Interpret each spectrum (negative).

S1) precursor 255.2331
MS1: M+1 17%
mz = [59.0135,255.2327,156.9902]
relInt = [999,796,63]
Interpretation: Ion C16H31O2-, likely [M-H]- of C16H32O2; structure open. Retention time: 1033 s. Collision energy 35.
Candidates for C16H32O2 [M-H]-, with the chance of each: Tetradecyl acetate, CCCCCCCCCCCCCCOC(C)=O (19%) | tetradecan-2-yl acetate, CCCCCCCCCCCCC(C)OC(C)=O (3%) | none of these (78%)
Assigned peaks: 59.0135 = C2H3O2- | 255.2327 = C16H31O2- (precursor)

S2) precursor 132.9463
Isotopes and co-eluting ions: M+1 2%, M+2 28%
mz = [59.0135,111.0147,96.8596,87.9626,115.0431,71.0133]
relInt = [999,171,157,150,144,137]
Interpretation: Unassigned. Retention time: 1030 s. Collision energy 35.

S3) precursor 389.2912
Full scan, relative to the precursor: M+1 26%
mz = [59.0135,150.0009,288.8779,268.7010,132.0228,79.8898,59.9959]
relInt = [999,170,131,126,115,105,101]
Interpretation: Tentative composition C21H41O6-. Retention time: 1032 s. Collision energy 35.
Assigned peaks: 59.0135 = C2H3O2-

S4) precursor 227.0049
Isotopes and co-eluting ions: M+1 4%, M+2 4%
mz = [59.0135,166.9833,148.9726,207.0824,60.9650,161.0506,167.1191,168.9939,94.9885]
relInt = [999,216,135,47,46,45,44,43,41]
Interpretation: Neutral losses: C2H4O2 to 166.9833. Retention time: 1030 s. Collision energy 35.

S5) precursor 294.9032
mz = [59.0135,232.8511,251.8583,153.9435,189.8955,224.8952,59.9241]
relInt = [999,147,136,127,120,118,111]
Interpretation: Reads as inorganic or metal-containing ion. Retention time: 1032 s. Collision energy 35.

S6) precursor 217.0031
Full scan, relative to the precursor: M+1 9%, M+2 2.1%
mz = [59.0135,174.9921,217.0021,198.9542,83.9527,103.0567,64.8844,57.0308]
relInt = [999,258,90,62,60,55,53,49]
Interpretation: Neutral losses: C2H2O to 174.9921. Formula candidates: C4H11O6P2-, score 0.18. Retention time: 1025 s. Collision energy 35.

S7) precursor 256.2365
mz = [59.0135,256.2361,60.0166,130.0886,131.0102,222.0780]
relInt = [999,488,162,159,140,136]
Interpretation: The ion is C16H31O2-. What was isolated is the M+1 isotope of that ion. Retention time: 1029 s. Collision energy 35.

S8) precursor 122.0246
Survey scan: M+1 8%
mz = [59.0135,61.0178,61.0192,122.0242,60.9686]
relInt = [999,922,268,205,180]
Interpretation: Tentative composition C6H4NO2-. Retention time: 1026 s. Collision energy 35.

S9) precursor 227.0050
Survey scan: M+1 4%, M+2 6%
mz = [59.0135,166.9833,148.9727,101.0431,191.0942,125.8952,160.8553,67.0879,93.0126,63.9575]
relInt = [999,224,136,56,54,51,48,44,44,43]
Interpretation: Neutral losses: C2H4O2 to 166.9833. Formula candidates: C6H11O5S2-, score 0.42. Retention time: 1025 s. Collision energy 35.

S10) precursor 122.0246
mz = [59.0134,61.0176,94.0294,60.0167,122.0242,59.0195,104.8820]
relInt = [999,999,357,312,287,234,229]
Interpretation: Ion C6H4NO2-, likely [M-H]- of C6H5NO2; structure open. Retention time: 1031 s. Collision energy 35.

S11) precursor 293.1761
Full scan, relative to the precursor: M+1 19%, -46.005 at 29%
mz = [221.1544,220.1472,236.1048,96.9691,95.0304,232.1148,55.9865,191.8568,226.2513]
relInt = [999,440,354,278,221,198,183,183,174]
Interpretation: The ion is C17H25O4-. A better scan would help confirm this. Retention time: 1024 s. Collision energy 35.

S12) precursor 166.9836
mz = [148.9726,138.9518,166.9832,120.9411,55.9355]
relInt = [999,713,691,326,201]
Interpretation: Reads as inorganic or metal-containing ion. A better scan would help confirm this. Retention time: 1025 s. Collision energy 35.

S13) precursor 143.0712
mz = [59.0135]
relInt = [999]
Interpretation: Ion C7H11O3-, likely [M-H]- of C7H12O3; structure open. The spectrum may be mixed. Retention time: 1034 s. Collision energy 35.
Assigned peaks: 59.0135 = C2H3O2-

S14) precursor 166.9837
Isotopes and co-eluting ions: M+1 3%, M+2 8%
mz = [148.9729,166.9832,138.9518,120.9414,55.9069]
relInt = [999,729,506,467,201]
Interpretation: Reads as inorganic or metal-containing ion. A better scan would help confirm this. Retention time: 1030 s. Collision energy 35.

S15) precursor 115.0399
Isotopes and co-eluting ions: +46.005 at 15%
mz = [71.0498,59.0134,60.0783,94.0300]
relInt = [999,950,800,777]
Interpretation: Tentative composition C5H7O3-. Retention time: 1026 s. Collision energy 35.
Candidates for C5H8O3 [M-H]-, with the chance of each: 5-oxopentanoate, O=CCCCC(=O)O (25%) | 3-Oxopentanoic acid, CCC(=O)CC(=O)O (3%) | none of these (72%)
Assigned peaks: 59.0134 = C2H3O2- | 71.0498 = C4H7O-

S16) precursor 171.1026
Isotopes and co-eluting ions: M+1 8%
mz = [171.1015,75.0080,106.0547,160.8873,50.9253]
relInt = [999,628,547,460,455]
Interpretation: The ion is C9H15O3-. Retention time: 1033 s. Collision energy 35.

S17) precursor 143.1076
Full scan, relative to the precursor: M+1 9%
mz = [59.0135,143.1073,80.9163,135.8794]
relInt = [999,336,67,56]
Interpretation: Ion C8H15O2-, likely [M-H]- of C8H16O2; structure open. Retention time: 1026 s. Collision energy 35.
Candidates for C8H16O2 [M-H]-, with the chance of each: Hexyl acetate, CCCCCCOC(C)=O (25%) | none of these (75%)
Assigned peaks: 59.0135 = C2H3O2- | 143.1073 = C8H15O2- (precursor)

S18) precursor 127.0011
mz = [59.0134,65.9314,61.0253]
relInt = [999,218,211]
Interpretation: Tentative composition C3H4NaO4-. This ion alone may not settle the call. Retention time: 1027 s. Collision energy 35.
Assigned peaks: 59.0134 = C2H3O2-

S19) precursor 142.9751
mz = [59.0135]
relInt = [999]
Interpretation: Tentative composition C2H4ClO5-. This ion alone may not settle the call. The spectrum may be mixed. Retention time: 1031 s. Collision energy 35.

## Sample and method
Source: Vibrio cholerae
Acquired on: Thermo Fusion Orbitrap
Method: hilic neg
Material: bacterial cells
Strain: N16961 background
Sample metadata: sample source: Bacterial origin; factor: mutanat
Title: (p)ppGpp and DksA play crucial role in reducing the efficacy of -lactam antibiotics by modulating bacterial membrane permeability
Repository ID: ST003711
